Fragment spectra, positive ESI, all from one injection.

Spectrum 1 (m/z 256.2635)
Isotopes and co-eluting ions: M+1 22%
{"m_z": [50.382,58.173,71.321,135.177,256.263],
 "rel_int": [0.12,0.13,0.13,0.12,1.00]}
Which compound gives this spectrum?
Tentative composition C16H34NO+. Possibly formed in the source. Observed at 1016 s. Collision energy 30.

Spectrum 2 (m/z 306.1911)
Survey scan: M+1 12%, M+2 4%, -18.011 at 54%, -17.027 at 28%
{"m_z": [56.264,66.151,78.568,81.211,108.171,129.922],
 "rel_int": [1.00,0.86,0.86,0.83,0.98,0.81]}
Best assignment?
Tentative composition C14H28NO6+. Another ion of the same compound would help confirm this. Some main peaks are unassigned, so the spectrum may be mixed. Observed at 1016 s. Collision energy 30.

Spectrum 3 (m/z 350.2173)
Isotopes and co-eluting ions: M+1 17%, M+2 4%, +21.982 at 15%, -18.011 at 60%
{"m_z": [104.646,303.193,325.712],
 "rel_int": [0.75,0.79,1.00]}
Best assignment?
Tentative composition C16H32NO7+. Another ion of the same compound would help confirm this. Some main peaks are unassigned, so the spectrum may be mixed. Observed at 1018 s. Collision energy 30.

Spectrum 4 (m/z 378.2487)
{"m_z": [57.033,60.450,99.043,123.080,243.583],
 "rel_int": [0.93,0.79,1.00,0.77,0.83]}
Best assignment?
Tentative composition C18H36NO7+. The spectrum may be mixed. Observed at 1017 s. Collision energy 30.
Peaks:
- 123.080 C8H11O+
- 99.043 C5H7O2+
- 57.033 C3H5O+

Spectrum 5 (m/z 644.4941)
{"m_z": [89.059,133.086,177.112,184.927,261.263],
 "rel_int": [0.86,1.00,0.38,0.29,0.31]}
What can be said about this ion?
[M+NH4]+ of C32H66O11; a weak lead is CCCCCCCCCCCCOCCOCCOCCOCCOCCOCCOCCOCCOCCOCCO or something close to it. Class: Organooxygen compounds. Observed at 1012 s. Collision energy 30.
Peaks:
- 177.112 C8H17O4+
- 133.086 C6H13O3+
- 89.059 C4H9O2+
Structure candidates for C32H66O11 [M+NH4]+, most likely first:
- CCCCCCCCCCCCOCCOCCOCCOCCOCCOCCOCCOCCOCCOCCO, p=52%
- something else, p=48%

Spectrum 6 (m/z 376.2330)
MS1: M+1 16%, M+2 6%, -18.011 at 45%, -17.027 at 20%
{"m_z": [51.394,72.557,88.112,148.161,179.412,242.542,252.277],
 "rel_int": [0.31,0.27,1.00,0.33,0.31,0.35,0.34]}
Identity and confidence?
Tentative composition C18H34NO7+. This scan alone may not settle the call. Some main peaks are unassigned, so the spectrum may be mixed. Observed at 1013 s. Collision energy 30.

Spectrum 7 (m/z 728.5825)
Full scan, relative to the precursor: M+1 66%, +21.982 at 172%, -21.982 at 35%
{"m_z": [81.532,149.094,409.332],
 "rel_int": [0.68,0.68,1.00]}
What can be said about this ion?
Ion formula C45H78NO6+; adduct and structure open. This scan alone may not settle the call. Some main peaks are unassigned, so the spectrum may be mixed. Observed at 1012 s. Collision energy 30.

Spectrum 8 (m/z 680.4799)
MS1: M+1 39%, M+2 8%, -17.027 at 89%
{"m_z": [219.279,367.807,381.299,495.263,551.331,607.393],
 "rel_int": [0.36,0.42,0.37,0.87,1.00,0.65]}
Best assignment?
Tentative composition C42H67NO4P+. This scan alone may not settle the call. Observed at 1015 s. Collision energy 30.

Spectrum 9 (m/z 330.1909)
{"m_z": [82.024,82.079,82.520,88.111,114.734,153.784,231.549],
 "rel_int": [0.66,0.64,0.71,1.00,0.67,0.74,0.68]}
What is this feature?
Tentative composition C16H28NO6+. Some main peaks are unassigned, so the spectrum may be mixed. The spectrum may be mixed. Observed at 1013 s. Collision energy 30.

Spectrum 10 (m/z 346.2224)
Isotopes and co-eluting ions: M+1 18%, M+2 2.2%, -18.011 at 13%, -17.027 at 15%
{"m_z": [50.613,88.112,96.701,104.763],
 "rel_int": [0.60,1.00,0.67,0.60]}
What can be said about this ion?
Ion formula C17H32NO6+; adduct and structure open. This scan alone may not settle the call. Some main peaks are unassigned, so the spectrum may be mixed. Observed at 1018 s. Collision energy 30.

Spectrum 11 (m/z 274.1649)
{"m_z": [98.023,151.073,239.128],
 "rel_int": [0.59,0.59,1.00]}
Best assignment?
Ion formula C13H24NO5+; adduct and structure open. This scan alone may not settle the call. The spectrum may be mixed. Observed at 1017 s. Collision energy 30.
Peaks:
- 239.128 C13H19O4+

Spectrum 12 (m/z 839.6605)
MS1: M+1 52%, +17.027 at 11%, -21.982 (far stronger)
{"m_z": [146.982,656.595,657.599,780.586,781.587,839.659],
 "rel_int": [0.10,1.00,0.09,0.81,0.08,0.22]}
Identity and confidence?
Probably SM 41:1;O3, C46H93N2O7P, as [M+Na]+. Observed at 1013 s. Collision energy 30.
Peaks:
- 839.659 C46H93N2NaO7P+ precursor
- 780.586 C43H84NNaO7P+
- 146.982 C2H5NaO4P+

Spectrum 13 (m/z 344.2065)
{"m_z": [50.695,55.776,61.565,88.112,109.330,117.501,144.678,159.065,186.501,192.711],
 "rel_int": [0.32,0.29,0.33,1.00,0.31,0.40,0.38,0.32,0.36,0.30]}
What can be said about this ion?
Tentative composition C17H30NO6+. Another ion of the same compound would help confirm this. Some main peaks are unassigned, so the spectrum may be mixed. The spectrum may be mixed. Observed at 1014 s. Collision energy 30.

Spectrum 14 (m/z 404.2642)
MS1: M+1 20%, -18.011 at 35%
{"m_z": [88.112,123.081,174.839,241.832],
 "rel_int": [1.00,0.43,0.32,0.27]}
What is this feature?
Tentative composition C20H38NO7+. This scan alone may not settle the call. Observed at 1015 s. Collision energy 30.
Peaks:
- 123.081 C8H11O+
- 88.112 C5H14N+

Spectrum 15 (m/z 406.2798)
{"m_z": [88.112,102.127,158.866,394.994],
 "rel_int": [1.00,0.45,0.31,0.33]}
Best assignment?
Tentative composition C20H40NO7+. This scan alone may not settle the call. The spectrum may be mixed. Observed at 1015 s. Collision energy 30.
Peaks:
- 102.127 C6H16N+
- 88.112 C5H14N+

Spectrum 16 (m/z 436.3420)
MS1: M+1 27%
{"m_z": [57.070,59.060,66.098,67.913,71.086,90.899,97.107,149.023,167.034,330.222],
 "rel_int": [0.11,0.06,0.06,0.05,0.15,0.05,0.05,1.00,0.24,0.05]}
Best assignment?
Likely formula C26H42O4 ([M+NH4]+, ion C26H46NO4+). Class: Benzene and substituted derivatives. Observed at 1014 s. Collision energy 30.
Peaks:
- 167.034 C8H7O4+
- 149.023 C8H5O3+
- 71.086 C5H11+
- 57.070 C4H9+
Structure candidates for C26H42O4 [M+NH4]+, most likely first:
- Dinonyl phthalate, CCCCCCCCCOC(=O)c1ccccc1C(=O)OCCCCCCCCC, p=11%
- Octyl decyl phthalate, CCCCCCCCCCOC(=O)c1ccccc1C(=O)OCCCCCCCC, p=5%
- 1-O-heptyl 2-O-undecyl benzene-1,2-dicarboxylate, CCCCCCCCCCCOC(=O)c1ccccc1C(=O)OCCCCCCC, p=4%
- bis(2-ethylheptyl) benzene-1,2-dicarboxylate, CCCCCC(CC)COC(=O)c1ccccc1C(=O)OCC(CC)CCCCC, p=3%
- something else, p=77%

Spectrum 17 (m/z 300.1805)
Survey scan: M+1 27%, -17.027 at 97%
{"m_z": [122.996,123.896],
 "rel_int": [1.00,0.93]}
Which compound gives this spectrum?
Ion formula C15H26NO5+; adduct and structure open. Another ion of the same compound would help confirm this. Observed at 1014 s. Collision energy 30.

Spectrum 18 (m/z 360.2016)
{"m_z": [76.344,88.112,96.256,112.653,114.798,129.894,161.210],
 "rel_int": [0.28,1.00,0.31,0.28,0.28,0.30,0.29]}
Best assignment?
Tentative composition C17H30NO7+. Another ion of the same compound would help confirm this. Some main peaks are unassigned, so the spectrum may be mixed. The spectrum may be mixed. Observed at 1014 s. Collision energy 30.

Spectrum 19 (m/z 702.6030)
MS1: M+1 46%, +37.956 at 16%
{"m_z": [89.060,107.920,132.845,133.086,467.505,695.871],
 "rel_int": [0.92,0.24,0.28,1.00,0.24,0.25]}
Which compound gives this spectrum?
Tentative composition C44H80NO5+. Observed at 1016 s. Collision energy 30.

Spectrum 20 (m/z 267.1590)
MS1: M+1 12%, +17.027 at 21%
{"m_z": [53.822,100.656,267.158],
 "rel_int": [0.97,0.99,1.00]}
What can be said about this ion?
Ion formula C15H23O4+; adduct and structure open. This scan alone may not settle the call. Some main peaks are unassigned, so the spectrum may be mixed. Observed at 1015 s. Collision energy 30.

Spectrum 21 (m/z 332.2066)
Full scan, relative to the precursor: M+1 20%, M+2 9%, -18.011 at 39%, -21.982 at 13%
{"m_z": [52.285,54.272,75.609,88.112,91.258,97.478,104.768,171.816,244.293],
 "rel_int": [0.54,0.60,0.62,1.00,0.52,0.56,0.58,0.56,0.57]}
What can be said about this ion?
Tentative composition C16H30NO6+. This scan alone may not settle the call. Some main peaks are unassigned, so the spectrum may be mixed. Observed at 1013 s. Collision energy 30.

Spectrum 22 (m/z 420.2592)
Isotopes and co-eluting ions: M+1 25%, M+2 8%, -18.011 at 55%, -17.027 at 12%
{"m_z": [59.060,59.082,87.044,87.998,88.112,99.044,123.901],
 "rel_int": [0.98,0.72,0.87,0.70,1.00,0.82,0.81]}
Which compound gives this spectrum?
Tentative composition C20H38NO8+. This scan alone may not settle the call. Some main peaks are unassigned, so the spectrum may be mixed. Observed at 1018 s. Collision energy 30.

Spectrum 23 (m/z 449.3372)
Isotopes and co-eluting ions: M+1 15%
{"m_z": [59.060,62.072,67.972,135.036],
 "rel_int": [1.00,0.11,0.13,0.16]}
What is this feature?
Tentative composition C26H45N2O4+. This scan alone may not settle the call. Observed at 1012 s. Collision energy 30.
Peaks:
- 59.060 C2H7N2+

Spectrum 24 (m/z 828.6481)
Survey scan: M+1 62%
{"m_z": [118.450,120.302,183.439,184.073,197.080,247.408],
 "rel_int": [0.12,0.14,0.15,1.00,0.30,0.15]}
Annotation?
Likely formula C47H90NO8P ([M+H]+, ion C47H91NO8P+). Class: Glycerophospholipids. This scan alone may not settle the call. Observed at 1015 s. Collision energy 30.
Peaks:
- 197.080 C10H13O4+
- 184.073 C5H15NO4P+

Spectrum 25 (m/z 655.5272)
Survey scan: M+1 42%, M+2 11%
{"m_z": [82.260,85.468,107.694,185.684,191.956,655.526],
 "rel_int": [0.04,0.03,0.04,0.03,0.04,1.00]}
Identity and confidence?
Ion formula C40H72NaO5+; adduct and structure open. Another ion of the same compound would help confirm this. Observed at 1018 s. Collision energy 30.

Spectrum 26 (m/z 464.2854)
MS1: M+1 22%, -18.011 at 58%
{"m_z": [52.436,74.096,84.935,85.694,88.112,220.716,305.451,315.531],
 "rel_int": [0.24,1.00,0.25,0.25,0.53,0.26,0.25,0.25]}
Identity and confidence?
Tentative composition C22H42NO9+. Another ion of the same compound would help confirm this. Observed at 1015 s. Collision energy 30.
Peaks:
- 88.112 C5H14N+
- 74.096 C4H12N+

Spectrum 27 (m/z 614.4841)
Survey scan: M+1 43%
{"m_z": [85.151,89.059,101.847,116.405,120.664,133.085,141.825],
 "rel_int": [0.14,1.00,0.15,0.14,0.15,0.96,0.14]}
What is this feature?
Likely formula C31H64O10 ([M+NH4]+, ion C31H68NO10+). Observed at 1017 s. Collision energy 30.
Peaks:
- 133.085 C6H13O3+
- 89.059 C4H9O2+
Structure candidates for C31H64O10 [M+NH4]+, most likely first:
- CCCCCCCCCCCCCOCCOCCOCCOCCOCCOCCOCCOCCOCCO, p=18%
- something else, p=82%

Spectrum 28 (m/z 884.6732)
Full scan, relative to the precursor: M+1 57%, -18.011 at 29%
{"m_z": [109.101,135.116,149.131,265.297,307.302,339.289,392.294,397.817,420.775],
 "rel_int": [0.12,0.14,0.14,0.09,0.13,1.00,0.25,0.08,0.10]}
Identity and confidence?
Tentative composition C50H95NO9P+. Observed at 1017 s. Collision energy 30.
Peaks:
- 392.294 C27H38NO+
- 339.289 C21H39O3+
- 135.116 C10H15+
- 109.101 C8H13+

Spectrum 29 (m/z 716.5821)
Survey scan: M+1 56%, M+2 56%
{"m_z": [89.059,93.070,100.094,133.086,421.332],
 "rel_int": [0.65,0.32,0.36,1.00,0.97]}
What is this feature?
Tentative composition C44H78NO6+. Observed at 1013 s. Collision energy 30.
Peaks:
- 93.070 C7H9+

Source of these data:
Acquired on: Thermo Orbitrap ID-X Tribrid
Study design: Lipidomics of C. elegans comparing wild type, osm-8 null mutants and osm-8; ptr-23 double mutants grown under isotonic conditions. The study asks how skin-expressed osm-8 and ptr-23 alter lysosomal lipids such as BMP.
Method: positive mode lipidomics, C18
Run type: pooled QC
This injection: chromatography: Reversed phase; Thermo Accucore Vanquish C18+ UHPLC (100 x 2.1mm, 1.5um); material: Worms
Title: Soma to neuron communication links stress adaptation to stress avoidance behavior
